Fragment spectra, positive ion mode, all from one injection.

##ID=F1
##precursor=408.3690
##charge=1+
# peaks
57.070  6 = C4H9+
81.071  7 = C6H9+
81.991  5
84.045  44 = C4H6NO+
89.060  80
93.070  7 = C7H9+
95.086  25 = C7H11+
96.090  4
99.045  6 = C5H7O2+
102.056  12 = C4H8NO2+
107.071  6 = C4H11O3+
107.086  6 = C8H11+
109.102  12 = C8H13+
120.142  5
130.050  39
131.054  7
133.086  26
133.999  5
148.061  41
195.123  100 = C8H19O5+
197.191  9 = C13H25O+
251.183  6
363.311  60
364.314  10
408.366  46 = precursor
//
Tentative composition C22H50NO5+. Another ion of the same compound would help confirm this. Retention time: 1364 s.

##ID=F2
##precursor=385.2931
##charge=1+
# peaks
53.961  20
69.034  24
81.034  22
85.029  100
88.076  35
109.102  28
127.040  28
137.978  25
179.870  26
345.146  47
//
By mass alone: 127.040 C6H7O3+, 109.102 C8H13+, 88.076 C4H10NO+, 85.029 C4H5O2+, 81.034 C5H5O+, 69.034 C4H5O+. Retention time: 1365 s.

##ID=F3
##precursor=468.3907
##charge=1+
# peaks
57.071  13 = C4H9+
67.055  3
67.991  2
69.071  3
71.086  6 = C5H11+
80.948  4
89.060  100
90.064  4
90.874  3
98.893  3
107.071  3
128.953  4
133.086  38
177.112  7
189.216  3
239.148  10
283.176  74 = C12H27O7+
284.180  7
312.304  3
451.364  35 = C24H51O7+ (NH3 lost)
452.366  5
462.684  3
468.389  16 = precursor
//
[M+NH4]+ of C24H50O7; a weak lead is Hexaethylene glycol monododecyl ether, CCCCCCCCCCCCOCCOCCOCCOCCOCCOCCO or something close to it. Class: Organooxygen compounds. Retention time: 1365 s.
Ranked candidates for C24H50O7 [M+NH4]+: Hexaethylene glycol monododecyl ether, CCCCCCCCCCCCOCCOCCOCCOCCOCCOCCO, p=0.37; none of these, p=0.63

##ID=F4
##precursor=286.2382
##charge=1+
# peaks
57.071  92 = C4H9+
58.066  50 = C3H8N+
62.061  23 = C2H8NO+
71.086  23 = C5H11+
79.055  24 = C6H7+
80.948  24
85.066  43 = C5H9O+
93.071  33 = C7H9+
95.086  24 = C7H11+
104.071  36 = C4H10NO2+
119.086  32 = C9H11+
121.102  28 = C9H13+
127.038  25
149.071  24
150.978  36
158.956  22
163.087  34
174.113  33 = C8H16NO3+
175.015  36
209.093  36
227.180  24
251.103  27
251.201  51 = C16H27O2+ (H2O + NH3 lost)
268.300  52
269.113  100
269.188  36
//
Tentative composition C16H32NO3+. Retention time: 1366 s.

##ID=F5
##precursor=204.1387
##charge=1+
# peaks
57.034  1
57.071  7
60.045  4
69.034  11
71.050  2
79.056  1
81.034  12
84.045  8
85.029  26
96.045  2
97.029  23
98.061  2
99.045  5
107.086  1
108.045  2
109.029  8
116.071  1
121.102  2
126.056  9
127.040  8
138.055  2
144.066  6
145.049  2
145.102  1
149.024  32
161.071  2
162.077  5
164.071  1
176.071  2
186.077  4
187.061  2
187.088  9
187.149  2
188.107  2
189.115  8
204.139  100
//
By mass alone: 121.102 C9H13+, 108.045 C6H6NO+, 96.045 C5H6NO+, 84.045 C4H6NO+, 81.034 C5H5O+, 69.034 C4H5O+, 60.045 C2H6NO+, 57.071 C4H9+. Retention time: 1367 s.

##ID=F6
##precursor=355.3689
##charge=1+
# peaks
57.071  7 = C4H9+
58.066  2
69.070  2
71.086  7 = C5H11+
73.029  22
81.071  3
85.102  2
89.060  7
95.086  6 = C7H11+
103.076  4
133.086  2
283.176  5
296.296  100 = C19H38NO+ (C3H9N lost)
297.299  26
310.347  4
311.171  5
355.369  34 = precursor
//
[M]+ of C22H47N2O; a weak lead is 3-(hexadecanoylamino)propyl-trimethylazanium, CCCCCCCCCCCCCCCC(=O)NCCC[N+](C)(C)C or something close to it. Retention time: 1367 s.
Ranked candidates for C22H47N2O [M]+: 3-(hexadecanoylamino)propyl-trimethylazanium, CCCCCCCCCCCCCCCC(=O)NCCC[N+](C)(C)C, p=0.63; none of these, p=0.37

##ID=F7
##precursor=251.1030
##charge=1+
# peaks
57.071  5 = C4H9+
59.050  9 = C3H7O+
69.071  8 = C5H9+
81.034  10 = C5H5O+
81.070  9 = C6H9+
93.071  4 = C7H9+
94.066  3
95.086  10 = C7H11+
98.985  100
107.086  5 = C8H11+
108.045  4 = C6H6NO+
109.101  8 = C8H13+
110.060  10 = C6H8NO+
116.995  5
121.102  7 = C9H13+
122.060  5 = C7H8NO+
126.055  10 = C6H8NO2+
133.065  33 = C9H9O+
135.117  4
149.097  3
160.076  4 = C10H10NO+ (C2H5NO3 lost)
161.071  5 = C9H9N2O+ (C3H6O3 lost)
173.071  12 = C10H9N2O+ (C2H6O3 lost)
185.071  3
187.087  11 = C11H11N2O+ (CH2O2 + H2O lost)
188.071  10 = C11H10NO2+ (CH5NO2 lost)
191.082  5 = C10H11N2O2+ (C2H4O2 lost)
196.061  4 = C9H10NO4+ (C3H5N lost)
203.082  4
206.081  10 = C11H12NO3+ (CH3NO lost)
211.111  4
215.082  25 = C12H11N2O2+ (2 H2O lost)
224.092  15 = C11H14NO4+ (HCN lost)
233.093  28 = C12H13N2O3+ (H2O lost)
234.076  9
251.103  81 = precursor
//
Tentative composition C12H15N2O4+. Retention time: 1367 s.
Ranked candidates for C12H14N2O4 [M+H]+: 2-(furan-2-yl)-5-(2S,3S,4-trihydroxybutyl)pyrazine, OCC(O)C(O)Cc1cnc(-c2ccco2)cn1, p=0.10; 2-(furan-2-yl)-6-(2S,3S,4-trihydroxybutyl)pyrazine, OCC(O)C(O)Cc1cncc(-c2ccco2)n1, p=0.10; none of these, p=0.80

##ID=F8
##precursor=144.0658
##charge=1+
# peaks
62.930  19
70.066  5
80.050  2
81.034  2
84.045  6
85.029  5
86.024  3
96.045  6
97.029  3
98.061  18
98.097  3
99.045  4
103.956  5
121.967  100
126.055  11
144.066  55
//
Composition C6H10NO3+; not identified further. A better scan would help confirm this. Some main peaks are unassigned, so the spectrum may be mixed. Retention time: 1367 s.

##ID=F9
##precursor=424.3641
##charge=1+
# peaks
57.071  25 = C4H9+
69.071  2
71.086  28 = C5H11+
73.066  4 = C4H9O+
83.086  2
85.102  17 = C6H13+
89.060  92
90.064  4
97.102  2
107.071  4 = C4H11O3+
133.086  35
134.090  2
151.097  2
177.113  7
195.122  3
239.149  24 = C10H23O6+
240.154  3
257.248  4
301.274  3
407.338  100 = C22H47O6+ (NH3 lost)
408.341  29
424.365  4 = precursor
//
[M+NH4]+ of C22H46O6; probably Laureth-5, CCCCCCCCCCCCOCCOCCOCCOCCOCCO or a near isomer. Class: Organooxygen compounds. Retention time: 1368 s.
Ranked candidates for C22H46O6 [M+NH4]+: Laureth-5, CCCCCCCCCCCCOCCOCCOCCOCCOCCO, p=0.74; none of these, p=0.26

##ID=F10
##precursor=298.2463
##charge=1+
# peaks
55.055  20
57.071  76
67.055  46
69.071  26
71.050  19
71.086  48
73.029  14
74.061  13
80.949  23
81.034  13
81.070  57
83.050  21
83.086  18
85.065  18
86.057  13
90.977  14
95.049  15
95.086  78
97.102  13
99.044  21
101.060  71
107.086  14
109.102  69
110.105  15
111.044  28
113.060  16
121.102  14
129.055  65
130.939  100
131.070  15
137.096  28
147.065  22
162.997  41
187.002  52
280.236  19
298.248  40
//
Tentative composition C12H28N9+. Another ion of the same compound would help confirm this. Retention time: 1368 s.

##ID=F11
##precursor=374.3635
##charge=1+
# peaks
57.071  4 = C4H9+
70.066  12 = C4H8N+
71.086  3 = C5H11+
85.102  1
88.076  22 = C4H10NO+
102.092  13 = C5H12NO+
312.327  40 = C20H42NO+ (C2H6O2 lost)
313.330  11
356.353  3
357.356  1
374.364  100 = precursor
//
[M+H]+ of C22H47NO3; a weak lead is 2-[hexadecyl-[2-(2-hydroxyethoxy)ethyl]amino]ethanol, CCCCCCCCCCCCCCCCN(CCO)CCOCCO or something close to it. Retention time: 1368 s.
Ranked candidates for C22H47NO3 [M+H]+: 2-[hexadecyl-[2-(2-hydroxyethoxy)ethyl]amino]ethanol, CCCCCCCCCCCCCCCCN(CCO)CCOCCO, p=0.62; none of these, p=0.38

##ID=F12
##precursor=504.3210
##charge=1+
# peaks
57.071  20 = C4H9+
71.086  22 = C5H11+
73.066  5 = C4H9O+
83.086  2
85.102  16 = C6H13+
89.060  78 = C4H9O2+
90.064  3
97.102  2
107.071  3
133.086  24 = C6H13O3+
177.113  4 = C8H17O4+
239.149  7 = C10H23O6+
407.338  100 = C22H47O6+ (H3NO3S lost)
408.342  27
424.364  31
425.368  10
//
[M+NH4]+ of C22H46O9S; probably C12-alkyl-5-ethoxy-sulfate, CCCCCCCCCCCCOCCOCCOCCOCCOCCOS(=O)(=O)O or a near isomer. Class: Organic sulfuric acids and derivatives. Retention time: 1368 s.
Ranked candidates for C22H46O9S [M+NH4]+: C12-alkyl-5-ethoxy-sulfate, CCCCCCCCCCCCOCCOCCOCCOCCOCCOS(=O)(=O)O, p=0.71; none of these, p=0.29

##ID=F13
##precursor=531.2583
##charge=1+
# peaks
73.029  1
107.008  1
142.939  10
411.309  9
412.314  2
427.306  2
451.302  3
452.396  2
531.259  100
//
Precursor loses SO3 to 451.302. By mass alone: 73.029 C3H5O2+. Retention time: 1368 s.

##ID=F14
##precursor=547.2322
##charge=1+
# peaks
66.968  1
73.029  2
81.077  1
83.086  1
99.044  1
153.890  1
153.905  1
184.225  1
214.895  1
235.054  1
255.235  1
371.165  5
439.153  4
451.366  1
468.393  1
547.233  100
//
By mass alone: 99.044 C5H7O2+, 83.086 C6H11+, 73.029 C3H5O2+. Retention time: 1369 s.

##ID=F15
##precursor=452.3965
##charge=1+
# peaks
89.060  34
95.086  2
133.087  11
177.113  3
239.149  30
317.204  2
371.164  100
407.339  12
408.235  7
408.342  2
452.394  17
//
Composition C24H54NO6+; not identified further. Retention time: 1369 s.

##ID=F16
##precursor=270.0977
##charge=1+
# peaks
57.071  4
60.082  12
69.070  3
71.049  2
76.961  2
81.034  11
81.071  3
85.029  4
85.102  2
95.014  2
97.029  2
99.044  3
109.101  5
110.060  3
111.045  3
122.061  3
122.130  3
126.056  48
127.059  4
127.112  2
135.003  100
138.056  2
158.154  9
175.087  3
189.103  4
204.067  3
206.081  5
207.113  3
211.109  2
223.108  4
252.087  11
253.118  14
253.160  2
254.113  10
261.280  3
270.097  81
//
Tentative composition C12H16NO6+. This spectrum alone may not be enough to confirm it. Retention time: 1369 s.

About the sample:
Organism: Cyrtopodium glutiniferum
Instrument: Q Exactive Plus
Preparation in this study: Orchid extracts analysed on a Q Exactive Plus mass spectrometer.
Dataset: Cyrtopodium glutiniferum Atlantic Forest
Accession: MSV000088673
